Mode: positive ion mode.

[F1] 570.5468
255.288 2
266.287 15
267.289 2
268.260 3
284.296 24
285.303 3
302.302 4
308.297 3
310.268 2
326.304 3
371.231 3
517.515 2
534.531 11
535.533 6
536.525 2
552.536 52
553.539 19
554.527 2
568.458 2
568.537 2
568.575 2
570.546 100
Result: Tentatively the lipid Cer 35:0;O3 (C35H71NO4, [M+H]+). It comes off at 576 s.
Assigned peaks: 266.287 = C18H36N+; 284.296 = C18H38NO+; 308.297 = C20H38NO+; 552.536 = C35H70NO3+ (loss of H2O); 570.546 = C35H72NO4+ precursor

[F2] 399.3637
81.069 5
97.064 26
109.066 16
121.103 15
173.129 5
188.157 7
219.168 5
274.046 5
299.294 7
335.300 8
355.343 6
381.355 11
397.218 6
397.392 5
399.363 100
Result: Ion C28H47O+, likely [M+H]+ of C28H46O; structure open. It comes off at 576 s.

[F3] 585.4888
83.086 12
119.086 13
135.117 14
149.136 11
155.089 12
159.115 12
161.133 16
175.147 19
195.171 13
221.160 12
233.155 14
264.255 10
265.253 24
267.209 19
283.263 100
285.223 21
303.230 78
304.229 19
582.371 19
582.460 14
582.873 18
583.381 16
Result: Ion formula probably C38H65O4+. It comes off at 577 s.

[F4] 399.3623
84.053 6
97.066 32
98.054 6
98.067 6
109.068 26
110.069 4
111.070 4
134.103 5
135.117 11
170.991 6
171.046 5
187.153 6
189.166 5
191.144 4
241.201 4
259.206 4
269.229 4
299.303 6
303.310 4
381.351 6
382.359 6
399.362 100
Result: Ion C28H47O+, likely [M+H]+ of C28H46O; structure open. It comes off at 578 s.

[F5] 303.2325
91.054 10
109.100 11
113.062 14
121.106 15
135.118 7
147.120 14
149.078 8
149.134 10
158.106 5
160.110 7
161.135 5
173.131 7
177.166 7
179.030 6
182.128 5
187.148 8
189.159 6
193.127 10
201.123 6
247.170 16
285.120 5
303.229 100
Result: Neutral losses: C4H8 to 247.170. Small ions: 149.134 C11H17+, 135.118 C10H15+, 91.054 C7H7+. Possible markers: 91.054 (benzyl or tropylium). No formula scored well. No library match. It comes off at 579 s.

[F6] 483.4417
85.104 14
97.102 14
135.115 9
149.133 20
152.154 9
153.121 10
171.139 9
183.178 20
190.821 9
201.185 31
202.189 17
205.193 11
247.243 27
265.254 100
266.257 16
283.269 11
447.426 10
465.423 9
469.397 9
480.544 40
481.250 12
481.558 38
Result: Ion C30H59O4+, likely [M+H]+ of C30H58O4; structure open. Likely class: Fatty Acyls. It comes off at 579 s.
Assigned peaks: 97.102 = C7H13+; 149.133 = C11H17+; 171.139 = C10H19O2+; 201.185 = C12H25O2+; 247.243 = C18H31+; 265.254 = C18H33O+
Ranked candidates for C30H58O4 [M+H]+: 4-dodecanoyloxyoctadecanoic acid, CCCCCCCCCCCCCCC(CCC(=O)O)OC(=O)CCCCCCCCCCC: 14%; 12-dodecanoyloxyoctadecanoic acid, CCCCCCCCCCCC(=O)OC(CCCCCC)CCCCCCCCCCC(=O)O: 8%; 6-dodecanoyloxyoctadecanoic acid, CCCCCCCCCCCCC(CCCCC(=O)O)OC(=O)CCCCCCCCCCC: 7%; 7-dodecanoyloxyoctadecanoic acid, CCCCCCCCCCCC(=O)OC(CCCCCCCCCCC)CCCCCC(=O)O: 6%; 13-dodecanoyloxyoctadecanoic acid, CCCCCCCCCCCC(=O)OC(CCCCC)CCCCCCCCCCCC(=O)O: 5%; not listed: 60%

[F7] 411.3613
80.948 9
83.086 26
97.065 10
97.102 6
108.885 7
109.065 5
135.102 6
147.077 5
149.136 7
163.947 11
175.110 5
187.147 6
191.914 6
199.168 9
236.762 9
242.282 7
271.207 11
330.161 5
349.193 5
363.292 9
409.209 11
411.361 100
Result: Small ions: 147.077 C5H11N2O3+, 135.102 C6H15O3+, 109.065 C7H9O+, 97.102 C7H13+, 83.086 C6H11+. No formula scored well. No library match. It comes off at 581 s.

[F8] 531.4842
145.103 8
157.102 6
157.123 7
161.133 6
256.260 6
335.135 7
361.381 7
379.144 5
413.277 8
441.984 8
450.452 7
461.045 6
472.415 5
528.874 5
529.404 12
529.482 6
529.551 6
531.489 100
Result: Ion formula probably C32H64N2NaO2+. Another ion of the same compound would help confirm this. It comes off at 581 s.

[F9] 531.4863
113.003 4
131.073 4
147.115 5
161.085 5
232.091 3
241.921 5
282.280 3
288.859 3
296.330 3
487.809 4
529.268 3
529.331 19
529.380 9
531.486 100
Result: Ion formula probably C32H64N2NaO2+. Another ion of the same compound would help confirm this. It comes off at 582 s.

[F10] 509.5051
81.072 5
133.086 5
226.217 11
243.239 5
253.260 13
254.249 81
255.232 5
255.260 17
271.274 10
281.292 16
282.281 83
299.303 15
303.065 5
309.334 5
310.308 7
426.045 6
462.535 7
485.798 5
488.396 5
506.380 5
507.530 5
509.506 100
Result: Ion formula probably C32H65N2O2+. It comes off at 583 s.
Assigned peaks: 226.217 = C14H28NO+; 254.249 = C16H32NO+; 255.232 = C16H31O2+; 282.281 = C18H36NO+; 509.506 = C32H65N2O2+ precursor
Ranked candidates for C32H64N2O2 [M+H]+: N-[2-(tetradecanoylamino)ethyl]hexadecanamide, CCCCCCCCCCCCCCCC(=O)NCCNC(=O)CCCCCCCCCCCCC: 14%; not listed: 86%

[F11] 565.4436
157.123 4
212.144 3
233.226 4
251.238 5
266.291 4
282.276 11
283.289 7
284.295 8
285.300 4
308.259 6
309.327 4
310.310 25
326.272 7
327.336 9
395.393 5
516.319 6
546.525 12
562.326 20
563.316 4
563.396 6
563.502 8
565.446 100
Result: Ion formula probably C32H62NaO6+. Another ion of the same compound would help confirm this. It comes off at 583 s.

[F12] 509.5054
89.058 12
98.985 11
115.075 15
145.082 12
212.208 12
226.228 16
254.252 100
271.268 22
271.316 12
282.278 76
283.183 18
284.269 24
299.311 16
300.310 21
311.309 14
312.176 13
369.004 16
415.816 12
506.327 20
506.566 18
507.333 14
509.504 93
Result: Ion formula probably C32H65N2O2+. A better scan would help confirm this. It comes off at 584 s.

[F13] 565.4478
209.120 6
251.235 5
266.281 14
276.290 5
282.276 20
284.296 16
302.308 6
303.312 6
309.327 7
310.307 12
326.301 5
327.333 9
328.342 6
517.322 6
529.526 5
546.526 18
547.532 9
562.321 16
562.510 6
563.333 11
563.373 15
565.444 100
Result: Ion formula probably C32H62NaO6+. Another ion of the same compound would help confirm this. It comes off at 585 s.

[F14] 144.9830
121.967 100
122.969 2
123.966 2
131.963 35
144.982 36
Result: Reads as inorganic or metal-containing ion. It comes off at 587 s.

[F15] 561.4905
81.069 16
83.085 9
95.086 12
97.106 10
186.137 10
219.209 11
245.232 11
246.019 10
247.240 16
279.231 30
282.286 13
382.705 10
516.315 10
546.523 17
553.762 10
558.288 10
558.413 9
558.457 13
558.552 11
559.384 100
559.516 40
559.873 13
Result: Composition C36H65O4+; not identified further. A better scan would help confirm this. It comes off at 588 s.

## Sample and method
Species: Homo sapiens
MS platform: maXis
Study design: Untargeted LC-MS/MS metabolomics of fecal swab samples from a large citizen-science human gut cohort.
Clinical group: healthy
Extract: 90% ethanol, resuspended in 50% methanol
Material: feces
Data set: AmericanGut3K dataset
Repository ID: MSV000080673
